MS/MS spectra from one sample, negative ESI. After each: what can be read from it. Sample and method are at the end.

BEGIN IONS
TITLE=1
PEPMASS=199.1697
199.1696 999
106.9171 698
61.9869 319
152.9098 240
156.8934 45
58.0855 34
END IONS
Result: Tentative composition C12H23O2-. Some main peaks are unassigned, so the spectrum may be mixed. Retention 1.9 min. Energy setting: 32.5.

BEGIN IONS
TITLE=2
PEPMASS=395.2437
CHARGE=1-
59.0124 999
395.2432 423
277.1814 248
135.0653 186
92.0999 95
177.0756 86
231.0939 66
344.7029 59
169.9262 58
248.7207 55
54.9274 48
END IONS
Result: Tentative composition C22H35O6-. Another ion of the same compound would help confirm this. Retention 2.0 min. Energy setting: 32.5.

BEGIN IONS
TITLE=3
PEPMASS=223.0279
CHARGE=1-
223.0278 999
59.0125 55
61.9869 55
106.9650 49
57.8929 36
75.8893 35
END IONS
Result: Likely inorganic or metal-containing ion. Confidence 0.65. Retention 2.0 min. Energy setting: 32.5.

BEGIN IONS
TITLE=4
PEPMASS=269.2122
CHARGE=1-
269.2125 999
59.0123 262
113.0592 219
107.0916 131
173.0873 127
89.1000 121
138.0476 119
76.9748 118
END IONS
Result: The ion is C16H29O3-. This scan alone may not settle the call. Retention 2.0 min. Energy setting: 32.5.

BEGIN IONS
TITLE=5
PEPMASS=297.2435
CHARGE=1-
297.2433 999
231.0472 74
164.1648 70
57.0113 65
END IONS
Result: The ion is C18H33O3-. Retention 2.1 min. Energy setting: 32.5.

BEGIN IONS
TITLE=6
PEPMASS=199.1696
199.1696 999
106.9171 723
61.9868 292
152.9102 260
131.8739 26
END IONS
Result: Tentative composition C12H23O2-. Some main peaks are unassigned, so the spectrum may be mixed. Retention 2.3 min. Energy setting: 32.5.

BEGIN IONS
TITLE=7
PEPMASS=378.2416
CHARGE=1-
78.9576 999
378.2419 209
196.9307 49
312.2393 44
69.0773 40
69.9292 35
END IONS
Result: Tentative composition C18H37NO5P-. Retention 2.3 min. Energy setting: 32.5.

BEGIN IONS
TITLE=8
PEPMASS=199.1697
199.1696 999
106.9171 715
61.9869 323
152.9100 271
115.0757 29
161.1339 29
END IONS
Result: Tentative composition C12H23O2-. Some main peaks are unassigned, so the spectrum may be mixed. Retention 2.4 min. Energy setting: 32.5.

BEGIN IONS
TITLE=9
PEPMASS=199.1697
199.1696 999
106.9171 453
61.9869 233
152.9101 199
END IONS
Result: Tentative composition C12H23O2-. Retention 2.6 min. Energy setting: 32.5.

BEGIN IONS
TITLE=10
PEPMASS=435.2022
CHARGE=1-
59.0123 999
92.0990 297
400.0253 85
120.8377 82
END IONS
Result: Tentative composition C23H31O8-. This scan alone may not settle the call. Some main peaks are unassigned, so the spectrum may be mixed. Retention 2.6 min. Energy setting: 32.5.

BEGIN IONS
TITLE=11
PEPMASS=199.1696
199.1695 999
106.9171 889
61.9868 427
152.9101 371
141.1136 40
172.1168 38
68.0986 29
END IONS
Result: Tentative composition C12H23O2-. Some main peaks are unassigned, so the spectrum may be mixed. The spectrum may be mixed. Retention 2.7 min. Energy setting: 32.5.

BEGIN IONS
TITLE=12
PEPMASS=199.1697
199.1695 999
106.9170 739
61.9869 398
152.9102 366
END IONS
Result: Tentative composition C12H23O2-. Some main peaks are unassigned, so the spectrum may be mixed. Retention 2.9 min. Energy setting: 32.5.

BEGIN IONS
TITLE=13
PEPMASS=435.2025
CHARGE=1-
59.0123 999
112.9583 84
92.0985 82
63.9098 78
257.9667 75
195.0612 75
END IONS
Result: Tentative composition C23H31O8-. Some main peaks are unassigned, so the spectrum may be mixed. Retention 2.9 min. Energy setting: 32.5.

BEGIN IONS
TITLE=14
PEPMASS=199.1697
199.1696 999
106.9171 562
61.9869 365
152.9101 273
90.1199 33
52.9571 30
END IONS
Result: Tentative composition C12H23O2-. Some main peaks are unassigned, so the spectrum may be mixed. Retention 3.1 min. Energy setting: 32.5.

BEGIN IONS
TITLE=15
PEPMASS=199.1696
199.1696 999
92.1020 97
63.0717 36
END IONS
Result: Tentative composition C12H23O2-. This scan alone may not settle the call. Retention 3.2 min. Energy setting: 32.5.

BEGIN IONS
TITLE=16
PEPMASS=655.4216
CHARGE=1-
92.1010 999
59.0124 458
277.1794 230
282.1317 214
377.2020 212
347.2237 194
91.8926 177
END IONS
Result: The ion is C39H59O8-. This scan alone may not settle the call. Some main peaks are unassigned, so the spectrum may be mixed. Retention 3.2 min. Energy setting: 32.5.

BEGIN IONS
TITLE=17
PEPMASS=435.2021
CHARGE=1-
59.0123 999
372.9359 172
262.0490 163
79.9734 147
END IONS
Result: C23H31O8-; most likely C23H32O8 as [M-H]-. No structure assigned. Some main peaks are unassigned, so the spectrum may be mixed. Retention 3.4 min. Energy setting: 32.5.

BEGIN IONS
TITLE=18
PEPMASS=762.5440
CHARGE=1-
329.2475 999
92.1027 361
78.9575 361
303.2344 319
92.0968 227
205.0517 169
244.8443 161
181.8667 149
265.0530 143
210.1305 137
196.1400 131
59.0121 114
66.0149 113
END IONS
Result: Probably PC O-36:6, C44H78NO7P, as [M-H]-. Retention 3.5 min. Energy setting: 32.5.

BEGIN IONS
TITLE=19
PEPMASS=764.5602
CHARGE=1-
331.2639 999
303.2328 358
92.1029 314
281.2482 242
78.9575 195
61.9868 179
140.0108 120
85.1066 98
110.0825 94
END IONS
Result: Tentative composition C44H79NO7P-. Likely class: Glycerophospholipids. Confidence 0.85. Retention 3.5 min. Energy setting: 32.5.
Assigned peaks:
140.0108 C2H7NO4P-
281.2482 C18H33O2-
303.2328 C20H31O2-
331.2639 C22H35O2-

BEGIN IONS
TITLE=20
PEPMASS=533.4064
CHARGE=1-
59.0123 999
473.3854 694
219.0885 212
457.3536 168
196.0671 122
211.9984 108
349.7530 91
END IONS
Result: Tentative formulas, best first: C30H53N4O4-, score 0.12. Retention 3.5 min. Energy setting: 32.5.

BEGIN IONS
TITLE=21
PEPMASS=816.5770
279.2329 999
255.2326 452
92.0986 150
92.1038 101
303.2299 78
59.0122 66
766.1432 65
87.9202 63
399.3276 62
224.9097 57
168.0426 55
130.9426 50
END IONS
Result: Tentative composition C44H83NO10P-. Likely class: Glycerophospholipids. Confidence 0.87. Retention 3.6 min. Energy setting: 32.5.
Assigned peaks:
168.0426 C4H11NO4P-
255.2326 C16H31O2-
279.2329 C18H31O2-

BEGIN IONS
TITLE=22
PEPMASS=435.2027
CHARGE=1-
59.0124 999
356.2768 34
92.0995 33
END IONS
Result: Tentative composition C23H31O8-. Retention 3.7 min. Energy setting: 32.5.

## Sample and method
Organism or sample type: Homo sapiens
Acquired on: Thermo Q Exactive Orbitrap
Preparation in this study: 10 million reticulocytes extracted in cold MeOH:MeCN:H2O (5:3:2); UHPLC-MS on Thermo Q Exactive, positive and negative polarity, metabolomics and lipidomics; LipidSearch for lipids.
Sample: material: cultured CD34+-derived reticulocytes; extract: MeOH:MeCN:H2O (5:3:2); method: lipidomics, negative mode
Data set: Complete absence of GLUT1 does not impair human terminal erythroid differentiation
